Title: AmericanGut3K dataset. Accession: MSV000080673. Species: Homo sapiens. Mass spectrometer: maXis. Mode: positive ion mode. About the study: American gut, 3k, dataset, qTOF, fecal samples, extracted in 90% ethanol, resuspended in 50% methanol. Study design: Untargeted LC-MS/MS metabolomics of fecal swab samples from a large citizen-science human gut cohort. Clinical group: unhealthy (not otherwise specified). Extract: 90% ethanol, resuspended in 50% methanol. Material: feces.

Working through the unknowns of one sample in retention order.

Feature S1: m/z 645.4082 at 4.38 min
* 87.0437, int 0.114 C4H7O2+
* 89.0600, int 0.292 C4H9O2+
* 133.0861, int 0.373
* 143.1072, int 1.000 C8H15O2+
* 144.1120, int 0.123
* 177.1147, int 0.125
* 211.1327, int 0.061 C12H19O3+
* 213.1478, int 0.070 C12H21O3+
* 221.1405, int 0.087
* 222.1402, int 0.062
* 275.1859, int 0.075 C14H27O5+
* 301.1548, int 0.061
* 643.3174, int 0.062
* 645.4003, int 0.208 C30H61O14+ precursor
Interpretation: Tentatively CCCCCC(=O)OCCOCCOCCOCCOCCOCCOCCOCCOCCOCCOCCOCCO (C30H60O14, [M+H]+).
Possible structures for C30H60O14 [M+H]+ (probability): CCCCCC(=O)OCCOCCOCCOCCOCCOCCOCCOCCOCCOCCOCCOCCO (0.56) | none of these (0.44)

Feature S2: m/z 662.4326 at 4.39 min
* 89.0598, int 0.127 C4H9O2+ (*CCOCCO)
* 133.0861, int 0.125
* 143.1070, int 0.851 C8H15O2+ (*CCOC(=O)CCCCC)
* 144.1068, int 0.082
* 177.1125, int 0.057
* 645.3354, int 0.027
* 645.4055, int 0.197 C30H61O14+ (loss of NH3)
* 646.4114, int 0.071
* 662.4327, int 1.000 C30H64NO14+ precursor
Interpretation: [M+NH4]+ of C30H60O14, probably CCCCCC(=O)OCCOCCOCCOCCOCCOCCOCCOCCOCCOCCOCCOCCO. Class: Fatty Acyls.
Possible structures for C30H60O14 [M+NH4]+ (probability): CCCCCC(=O)OCCOCCOCCOCCOCCOCCOCCOCCOCCOCCOCCOCCO (0.70) | none of these (0.30)

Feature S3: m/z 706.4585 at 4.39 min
* 89.0595, int 0.099 C4H9O2+
* 119.0857, int 0.040 C9H11+
* 133.0860, int 0.200
* 134.0875, int 0.034
* 143.1067, int 1.000 C8H15O2+
* 144.1120, int 0.046
* 221.1376, int 0.068 C10H21O5+
* 270.0983, int 0.035
* 314.6595, int 0.034
* 608.3212, int 0.042
* 689.4242, int 0.068
* 690.4289, int 0.055 C31H64NO15+ (loss of CH4)
* 703.4437, int 0.044
* 706.4598, int 0.858 C32H68NO15+ precursor
Interpretation: Ion formula probably C32H68NO15+.

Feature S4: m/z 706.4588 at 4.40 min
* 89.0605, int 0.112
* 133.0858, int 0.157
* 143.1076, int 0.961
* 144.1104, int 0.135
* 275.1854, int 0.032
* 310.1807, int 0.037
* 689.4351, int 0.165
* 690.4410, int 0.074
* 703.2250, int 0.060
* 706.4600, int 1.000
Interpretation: Ion formula probably C32H68NO15+. This scan alone may not settle the call.

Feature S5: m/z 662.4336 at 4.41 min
* 80.0539, int 0.080
* 89.0591, int 0.252 C4H9O2+
* 124.0823, int 0.088
* 131.0681, int 0.065
* 133.0862, int 0.310
* 143.1071, int 1.000 C8H15O2+
* 144.1110, int 0.116
* 177.1149, int 0.220
* 199.1251, int 0.064
* 231.1575, int 0.059 C12H23O4+
* 259.1379, int 0.058
* 265.1606, int 0.066
* 645.4066, int 0.146 C30H61O14+ (loss of NH3)
* 662.4326, int 0.902 C30H64NO14+ precursor
Interpretation: Ion formula probably C30H64NO14+.

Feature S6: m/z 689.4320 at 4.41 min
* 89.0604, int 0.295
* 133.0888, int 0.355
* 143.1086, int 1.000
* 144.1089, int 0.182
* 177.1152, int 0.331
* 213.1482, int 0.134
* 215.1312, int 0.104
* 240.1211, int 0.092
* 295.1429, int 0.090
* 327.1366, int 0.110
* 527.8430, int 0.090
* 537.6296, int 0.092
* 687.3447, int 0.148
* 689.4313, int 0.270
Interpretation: Ion formula probably C32H65O15+. This ion alone may not settle the call. Some main peaks are unassigned, so the spectrum may be mixed.

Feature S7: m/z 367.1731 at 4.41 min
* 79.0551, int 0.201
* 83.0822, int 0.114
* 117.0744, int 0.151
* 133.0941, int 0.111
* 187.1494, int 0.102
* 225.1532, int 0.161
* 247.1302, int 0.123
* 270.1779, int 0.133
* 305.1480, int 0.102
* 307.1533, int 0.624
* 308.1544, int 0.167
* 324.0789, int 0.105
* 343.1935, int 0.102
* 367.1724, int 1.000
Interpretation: Ion formula probably C17H28NaO7+. This scan alone may not settle the call.

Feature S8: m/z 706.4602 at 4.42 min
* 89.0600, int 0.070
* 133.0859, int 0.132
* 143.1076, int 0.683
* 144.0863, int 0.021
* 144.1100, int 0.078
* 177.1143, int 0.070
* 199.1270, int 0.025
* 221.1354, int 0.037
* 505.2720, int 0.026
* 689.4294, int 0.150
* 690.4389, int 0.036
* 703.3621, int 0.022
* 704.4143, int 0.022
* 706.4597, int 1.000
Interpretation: Ion formula probably C32H68NO15+. This scan alone may not settle the call.

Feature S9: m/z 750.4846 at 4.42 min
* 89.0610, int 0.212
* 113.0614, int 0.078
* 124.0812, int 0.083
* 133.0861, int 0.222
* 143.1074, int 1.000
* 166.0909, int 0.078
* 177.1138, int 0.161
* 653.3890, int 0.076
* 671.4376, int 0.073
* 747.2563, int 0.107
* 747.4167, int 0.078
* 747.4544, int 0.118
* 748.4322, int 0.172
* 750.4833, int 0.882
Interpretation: Ion formula probably C34H72NO16+. This scan alone may not settle the call.

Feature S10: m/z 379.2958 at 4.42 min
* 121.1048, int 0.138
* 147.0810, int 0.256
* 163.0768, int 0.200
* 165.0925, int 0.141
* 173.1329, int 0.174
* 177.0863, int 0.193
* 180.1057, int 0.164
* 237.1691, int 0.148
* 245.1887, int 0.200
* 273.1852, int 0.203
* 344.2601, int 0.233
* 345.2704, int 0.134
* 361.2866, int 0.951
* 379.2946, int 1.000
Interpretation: Ion formula probably C22H39N2O3+. This scan alone may not settle the call.

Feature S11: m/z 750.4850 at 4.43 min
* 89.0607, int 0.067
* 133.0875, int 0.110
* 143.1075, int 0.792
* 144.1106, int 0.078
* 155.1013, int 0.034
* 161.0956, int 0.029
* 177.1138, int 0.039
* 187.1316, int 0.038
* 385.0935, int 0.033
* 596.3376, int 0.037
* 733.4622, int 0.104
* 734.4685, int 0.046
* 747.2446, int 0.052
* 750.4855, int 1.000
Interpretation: Ion formula probably C34H72NO16+. This scan alone may not settle the call.

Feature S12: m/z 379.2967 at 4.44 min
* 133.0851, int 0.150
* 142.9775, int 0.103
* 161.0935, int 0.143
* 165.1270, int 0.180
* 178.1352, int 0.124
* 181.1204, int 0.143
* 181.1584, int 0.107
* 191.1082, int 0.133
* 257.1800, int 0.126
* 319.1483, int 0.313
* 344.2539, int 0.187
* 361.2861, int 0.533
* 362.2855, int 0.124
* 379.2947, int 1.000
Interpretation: Ion formula probably C22H39N2O3+. This scan alone may not settle the call.

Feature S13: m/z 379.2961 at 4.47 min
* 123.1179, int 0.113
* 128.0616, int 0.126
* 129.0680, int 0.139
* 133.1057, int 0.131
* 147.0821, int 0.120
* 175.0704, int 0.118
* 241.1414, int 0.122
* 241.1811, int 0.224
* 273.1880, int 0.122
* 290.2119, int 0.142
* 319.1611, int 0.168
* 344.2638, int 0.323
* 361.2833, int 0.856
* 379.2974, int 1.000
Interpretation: Ion formula probably C22H39N2O3+.

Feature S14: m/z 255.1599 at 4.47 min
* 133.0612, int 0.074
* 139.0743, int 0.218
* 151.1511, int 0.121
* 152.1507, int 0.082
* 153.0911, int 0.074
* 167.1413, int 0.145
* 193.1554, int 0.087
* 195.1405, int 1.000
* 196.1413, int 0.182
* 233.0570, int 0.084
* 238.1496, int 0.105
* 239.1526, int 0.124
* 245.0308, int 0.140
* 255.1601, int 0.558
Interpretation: Ion formula probably C14H23O4+. This scan alone may not settle the call. Some main peaks are unassigned, so the spectrum may be mixed.

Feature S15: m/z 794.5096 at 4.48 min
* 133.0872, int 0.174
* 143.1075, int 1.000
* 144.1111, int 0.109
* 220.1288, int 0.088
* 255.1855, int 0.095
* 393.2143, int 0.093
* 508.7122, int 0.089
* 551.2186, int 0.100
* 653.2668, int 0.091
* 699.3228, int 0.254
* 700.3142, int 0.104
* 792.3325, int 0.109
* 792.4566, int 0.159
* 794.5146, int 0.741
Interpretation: No confident match or formula.

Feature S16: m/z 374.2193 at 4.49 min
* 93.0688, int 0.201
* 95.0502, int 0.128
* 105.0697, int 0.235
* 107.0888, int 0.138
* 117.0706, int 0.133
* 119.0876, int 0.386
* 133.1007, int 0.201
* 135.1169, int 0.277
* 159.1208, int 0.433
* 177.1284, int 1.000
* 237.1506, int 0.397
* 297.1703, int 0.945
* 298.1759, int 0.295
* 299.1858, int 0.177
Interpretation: Ion formula probably C18H32NO7+. This scan alone may not settle the call.

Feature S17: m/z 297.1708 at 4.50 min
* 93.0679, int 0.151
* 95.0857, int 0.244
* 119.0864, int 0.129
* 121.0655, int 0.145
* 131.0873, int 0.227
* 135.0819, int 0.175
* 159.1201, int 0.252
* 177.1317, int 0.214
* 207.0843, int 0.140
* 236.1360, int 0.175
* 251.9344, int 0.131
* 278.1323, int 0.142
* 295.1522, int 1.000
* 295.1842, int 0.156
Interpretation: Ion formula probably C16H25O5+. This scan alone may not settle the call.

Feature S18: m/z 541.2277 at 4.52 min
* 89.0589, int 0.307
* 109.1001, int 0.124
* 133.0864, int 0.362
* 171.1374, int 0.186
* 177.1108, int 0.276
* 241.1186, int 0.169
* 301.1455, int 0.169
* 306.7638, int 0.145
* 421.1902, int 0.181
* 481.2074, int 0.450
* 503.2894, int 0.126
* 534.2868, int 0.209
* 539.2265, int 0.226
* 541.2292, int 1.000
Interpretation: Losses from the precursor: C2H4O2 to 481.2074. Low-mass fragments fit 89.0589 C4H9O2+.

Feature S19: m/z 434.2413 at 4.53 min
* 95.0491, int 0.141 C6H7O+
* 117.0671, int 0.065
* 119.0863, int 0.171
* 133.0994, int 0.101
* 135.1192, int 0.076
* 159.1183, int 0.308
* 160.1238, int 0.076
* 177.1284, int 0.595
* 178.1314, int 0.098
* 237.1496, int 0.283 C17H19N+•
* 297.1701, int 1.000 C16H25O5+ (loss of C4H11NO4)
* 298.1751, int 0.141
* 357.1899, int 0.154 C18H29O7+ (loss of C2H7NO2)
* 359.2087, int 0.058
Interpretation: Ion formula probably C20H36NO9+. This scan alone may not settle the call.

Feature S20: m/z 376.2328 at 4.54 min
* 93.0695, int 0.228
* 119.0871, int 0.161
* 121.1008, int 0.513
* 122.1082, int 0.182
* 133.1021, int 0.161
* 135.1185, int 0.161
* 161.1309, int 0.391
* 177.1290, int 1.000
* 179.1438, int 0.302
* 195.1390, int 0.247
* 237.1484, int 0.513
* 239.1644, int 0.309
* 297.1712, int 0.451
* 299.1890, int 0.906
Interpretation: The ion is C18H34NO7+. This scan alone may not settle the call.

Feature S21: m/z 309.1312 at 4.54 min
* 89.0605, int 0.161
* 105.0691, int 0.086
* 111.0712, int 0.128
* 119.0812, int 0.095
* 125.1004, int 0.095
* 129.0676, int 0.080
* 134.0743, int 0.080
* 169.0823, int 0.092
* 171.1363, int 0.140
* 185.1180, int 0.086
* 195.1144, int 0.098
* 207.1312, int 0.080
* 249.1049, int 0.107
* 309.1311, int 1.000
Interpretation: Ion formula probably C14H22NaO6+.

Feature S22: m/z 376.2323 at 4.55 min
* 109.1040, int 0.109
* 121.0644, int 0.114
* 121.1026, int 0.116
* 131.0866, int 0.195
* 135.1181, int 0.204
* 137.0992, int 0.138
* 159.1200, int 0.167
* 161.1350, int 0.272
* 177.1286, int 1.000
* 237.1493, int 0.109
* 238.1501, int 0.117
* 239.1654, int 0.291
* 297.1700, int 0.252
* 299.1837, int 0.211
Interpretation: The ion is C18H34NO7+. This scan alone may not settle the call.

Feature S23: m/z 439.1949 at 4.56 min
* 95.0508, int 0.024
* 131.0872, int 0.023
* 133.1014, int 0.037
* 135.1174, int 0.038 C10H15+
* 157.1225, int 0.026 C9H17O2+
* 159.1156, int 0.050 C12H15+
* 177.1264, int 0.075 C12H17O+
* 178.1251, int 0.028
* 319.1540, int 0.101 C18H23O5+ (loss of C2H9NaO4)
* 320.1524, int 0.038
* 379.1294, int 0.025
* 379.1747, int 0.104 C20H27O7+ (loss of H5NaO2)
* 380.1781, int 0.024
* 439.1946, int 1.000 C20H32NaO9+ precursor
Interpretation: The ion is C20H32NaO9+. This scan alone may not settle the call.

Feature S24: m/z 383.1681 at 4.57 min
* 79.0540, int 0.027 C6H7+
* 121.1015, int 0.126 C9H13+
* 122.1067, int 0.019
* 239.1564, int 0.021
* 263.1233, int 0.076 C13H20NaO4+ (loss of C4H8O4)
* 321.1660, int 0.033 C16H26NaO5+ (loss of CH2O3)
* 323.1499, int 0.098 C17H23O6+ (loss of H5NaO2)
* 324.1532, int 0.025
* 341.2095, int 0.017
* 363.2821, int 0.025
* 365.3218, int 0.029
* 381.1841, int 0.240
* 381.2925, int 0.022
* 383.1668, int 1.000 C17H28NaO8+ precursor
Interpretation: Ion formula probably C17H28NaO8+. This scan alone may not settle the call.

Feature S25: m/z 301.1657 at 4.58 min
* 79.0540, int 0.223 C6H7+
* 91.0555, int 0.131
* 93.0707, int 0.592 C7H9+
* 98.9737, int 0.090
* 105.0451, int 0.187
* 105.0749, int 0.090
* 121.1017, int 1.000 C9H13+ (loss of C6H12O6)
* 122.1041, int 0.143
* 186.0816, int 0.097
* 205.1649, int 0.090
* 241.1454, int 0.138
* 265.1871, int 0.097
* 299.2680, int 0.097
* 301.1663, int 0.126 C15H25O6+ precursor
Interpretation: Likely formula C15H24O6 ([M+H]+, ion C15H25O6+). This scan alone may not settle the call.

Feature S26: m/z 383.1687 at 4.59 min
* 79.0536, int 0.029 C6H7+
* 87.0454, int 0.020
* 93.0700, int 0.035 C7H9+
* 121.1019, int 0.125 C9H13+
* 122.1054, int 0.014
* 161.0689, int 0.011
* 230.9931, int 0.011
* 263.1276, int 0.039 C15H19O4+ (loss of C2H9NaO4)
* 301.1684, int 0.011
* 321.1820, int 0.020
* 323.1465, int 0.133 C15H24NaO6+ (loss of C2H4O2)
* 364.3001, int 0.019
* 381.1869, int 0.156
* 383.1684, int 1.000 C17H28NaO8+ precursor
Interpretation: Ion formula probably C17H28NaO8+. This scan alone may not settle the call.

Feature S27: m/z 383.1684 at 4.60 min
* 79.0545, int 0.025 C6H7+
* 87.0439, int 0.014 C4H7O2+
* 93.0702, int 0.011 C7H9+
* 121.1015, int 0.135 C9H13+
* 161.1331, int 0.011 C12H17+
* 261.1535, int 0.016
* 263.1228, int 0.017
* 301.1635, int 0.012
* 321.1684, int 0.049 C16H26NaO5+ (loss of CH2O3)
* 323.1476, int 0.150
* 324.1509, int 0.023
* 381.1875, int 0.169
* 381.2971, int 0.014
* 383.1683, int 1.000 C17H28NaO8+ precursor
Interpretation: Likely formula C17H28O8 ([M+Na]+, ion C17H28NaO8+). Class: Carboxylic acids and derivatives.
Possible structures for C17H28O8 [M+Na]+ (probability): 4,6,8-triacetyloxynonan-2-yl acetate, CC(=O)OC(C)CC(CC(CC(C)OC(C)=O)OC(C)=O)OC(C)=O (0.25) | [5-acetyloxy-3,3-bis(2-acetyloxyethyl)pentyl] acetate, CC(=O)OCCC(CCOC(C)=O)(CCOC(C)=O)CCOC(C)=O (0.23) | [(2R,3R,4R,5S)-3,4,5-triacetyloxynonan-2-yl] acetate, CCCCC(OC(C)=O)C(OC(C)=O)C(OC(C)=O)C(C)OC(C)=O (0.08) | none of these (0.44)

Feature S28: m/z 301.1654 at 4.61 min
* 79.0529, int 0.226
* 81.0676, int 0.081
* 86.0701, int 0.061
* 93.0703, int 0.314 C7H9+
* 95.0503, int 0.081
* 95.0856, int 0.102 C7H11+
* 107.0869, int 0.141
* 121.1013, int 1.000 C9H13+ (loss of C6H12O6)
* 122.1048, int 0.190
* 163.1450, int 0.071
* 179.1393, int 0.059
* 181.1273, int 0.112
* 183.0635, int 0.065
* 299.1436, int 0.064
Interpretation: Ion formula probably C15H25O6+.

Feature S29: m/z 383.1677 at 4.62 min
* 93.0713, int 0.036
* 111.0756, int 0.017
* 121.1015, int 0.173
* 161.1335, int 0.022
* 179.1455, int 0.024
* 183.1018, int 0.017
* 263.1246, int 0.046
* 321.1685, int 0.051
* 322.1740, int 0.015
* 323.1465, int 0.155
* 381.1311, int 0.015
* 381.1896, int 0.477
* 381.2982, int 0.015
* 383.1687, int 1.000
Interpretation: Likely formula C17H28O8 ([M+Na]+, ion C17H28NaO8+).
